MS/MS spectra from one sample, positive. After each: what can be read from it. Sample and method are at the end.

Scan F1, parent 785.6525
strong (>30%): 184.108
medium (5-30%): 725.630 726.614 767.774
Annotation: Best ion formula, uncertain: C45H90N2O6P+. Much of the strong signal is not assigned to this ion. RT = 22.0 min

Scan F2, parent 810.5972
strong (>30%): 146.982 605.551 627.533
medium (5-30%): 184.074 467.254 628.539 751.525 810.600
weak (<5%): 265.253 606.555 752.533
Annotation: Ion formula C44H86NNaO8P+; adduct and structure open. This scan alone may not settle the call. RT = 22.1 min.
Annotated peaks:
- m/z 810.600 precursor
- m/z 751.525 C41H77NaO8P+ (loss of C3H9N)
- m/z 605.551 C39H73O4+
- m/z 467.254 C23H41NaO6P+
- m/z 146.982 C2H5NaO4P+

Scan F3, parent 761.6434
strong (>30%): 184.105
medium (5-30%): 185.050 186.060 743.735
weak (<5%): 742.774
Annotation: Best ion formula, uncertain: C43H88N2O6P+. The selected precursor is its M+2 isotope peak. RT = 22.1 min

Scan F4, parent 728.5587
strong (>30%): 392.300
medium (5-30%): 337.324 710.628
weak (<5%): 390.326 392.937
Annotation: Best ion formula, uncertain: C41H79NO7P+. This scan alone may not settle the call. RT = 22.1 min

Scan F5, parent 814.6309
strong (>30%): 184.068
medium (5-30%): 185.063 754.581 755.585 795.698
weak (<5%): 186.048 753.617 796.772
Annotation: Best ion formula, uncertain: C46H89NO8P+. This scan alone may not settle the call. Much of the strong signal is not assigned to this ion. RT = 22.2 min

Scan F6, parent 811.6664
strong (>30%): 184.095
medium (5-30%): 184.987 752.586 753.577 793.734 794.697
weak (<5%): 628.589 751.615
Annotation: Best ion formula, uncertain: C47H92N2O6P+. This scan alone may not settle the call. RT = 22.2 min

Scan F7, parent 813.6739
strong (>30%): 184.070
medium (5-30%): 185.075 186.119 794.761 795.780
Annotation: Best ion formula, uncertain: C47H92N2O6P+. The selected precursor is its M+2 isotope peak. RT = 22.3 min

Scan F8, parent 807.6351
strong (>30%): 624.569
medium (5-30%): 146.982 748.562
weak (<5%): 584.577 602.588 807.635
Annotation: A weak lead: SM 40:2;O2, C45H89N2O6P, [M+Na]+. RT = 22.3 min.
Annotated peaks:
- m/z 807.635 precursor
- m/z 748.562 C42H80NNaO6P+ (loss of C3H9N)
- m/z 146.982 C2H5NaO4P+

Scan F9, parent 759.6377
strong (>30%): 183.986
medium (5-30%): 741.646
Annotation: Best ion formula, uncertain: C43H88N2O6P+. This scan alone may not settle the call. RT = 22.4 min

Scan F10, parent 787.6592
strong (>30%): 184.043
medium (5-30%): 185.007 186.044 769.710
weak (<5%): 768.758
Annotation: A weak lead: SM 40:2;O2, C45H89N2O6P, [M+H]+. The selected precursor is its M+2 isotope peak. RT = 22.4 min

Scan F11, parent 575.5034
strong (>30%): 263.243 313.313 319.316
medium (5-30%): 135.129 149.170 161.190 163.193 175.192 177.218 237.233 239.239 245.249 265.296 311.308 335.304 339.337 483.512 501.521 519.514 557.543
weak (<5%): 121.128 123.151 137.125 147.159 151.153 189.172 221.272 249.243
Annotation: Best ion formula, uncertain: C37H67O4+. RT = 22.4 min

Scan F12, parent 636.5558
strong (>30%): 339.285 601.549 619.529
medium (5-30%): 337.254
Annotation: Best ion formula, uncertain: C39H74NO5+. RT = 22.5 min

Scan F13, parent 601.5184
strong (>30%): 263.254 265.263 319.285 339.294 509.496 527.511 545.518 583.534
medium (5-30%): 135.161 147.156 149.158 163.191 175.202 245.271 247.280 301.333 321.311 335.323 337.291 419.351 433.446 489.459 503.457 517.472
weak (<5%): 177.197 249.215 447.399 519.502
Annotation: Best ion formula, uncertain: C39H69O4+. This scan alone may not settle the call. RT = 22.5 min

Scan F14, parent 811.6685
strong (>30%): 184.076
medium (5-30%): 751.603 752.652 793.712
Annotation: Likely formula C47H91N2O6P ([M+H]+, ion C47H92N2O6P+). RT = 22.6 min.
Annotated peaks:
- m/z 751.603 C45H84O6P+ (loss of C2H8N2)
- m/z 184.076 C12H10NO+

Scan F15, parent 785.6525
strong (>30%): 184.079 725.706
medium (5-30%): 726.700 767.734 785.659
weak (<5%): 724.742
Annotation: Best ion formula, uncertain: C45H90N2O6P+. Much of the strong signal is not assigned to this ion. RT = 22.6 min

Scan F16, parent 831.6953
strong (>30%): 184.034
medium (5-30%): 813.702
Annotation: Best ion formula, uncertain: C47H96N2O7P+. Another ion of the same compound would help confirm this. RT = 22.6 min

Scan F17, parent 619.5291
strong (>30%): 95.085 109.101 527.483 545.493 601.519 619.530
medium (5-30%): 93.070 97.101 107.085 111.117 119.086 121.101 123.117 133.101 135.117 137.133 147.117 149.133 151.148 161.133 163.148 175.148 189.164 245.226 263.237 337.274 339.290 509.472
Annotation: Likely formula C39H70O5 ([M+H]+, ion C39H71O5+). RT = 22.6 min.
Annotated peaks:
- m/z 619.530 precursor
- m/z 601.519 C39H69O4+ (loss of H2O)
- m/z 545.493 C36H65O3+ (loss of C3H6O2)
- m/z 527.483 C36H63O2+ (loss of C3H8O3)
- m/z 509.472 C36H61O+
- m/z 339.290 C21H39O3+
- m/z 337.274 C21H37O3+
- m/z 263.237 C18H31O+
- m/z 245.226 C18H29+
- m/z 189.164 C14H21+
- m/z 175.148 C13H19+
- m/z 163.148 C12H19+
- m/z 161.133 C12H17+
- m/z 151.148 C11H19+
- m/z 149.133 C11H17+
- m/z 147.117 C11H15+
- m/z 137.133 C10H17+
- m/z 135.117 C10H15+
- m/z 133.101 C10H13+
- m/z 123.117 C9H15+
- m/z 121.101 C9H13+
- m/z 119.086 C9H11+
- m/z 111.117 C8H15+
- m/z 109.101 C8H13+
- m/z 107.085 C8H11+
- m/z 97.101 C7H13+
- m/z 95.085 C7H11+
- m/z 93.070 C7H9+

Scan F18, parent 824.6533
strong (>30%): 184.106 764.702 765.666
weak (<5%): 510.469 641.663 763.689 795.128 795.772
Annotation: Best ion formula, uncertain: C48H91NO7P+. This scan alone may not settle the call. Much of the strong signal is not assigned to this ion. RT = 22.7 min

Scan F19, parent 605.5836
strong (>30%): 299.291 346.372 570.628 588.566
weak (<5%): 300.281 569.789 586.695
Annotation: Likely inorganic or metal-containing ion. RT = 22.7 min

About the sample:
Acquired on: LTQ Velos ETD
Run type: pooled QC
Method: LC-MS/MS lipidomics positive mode
Study: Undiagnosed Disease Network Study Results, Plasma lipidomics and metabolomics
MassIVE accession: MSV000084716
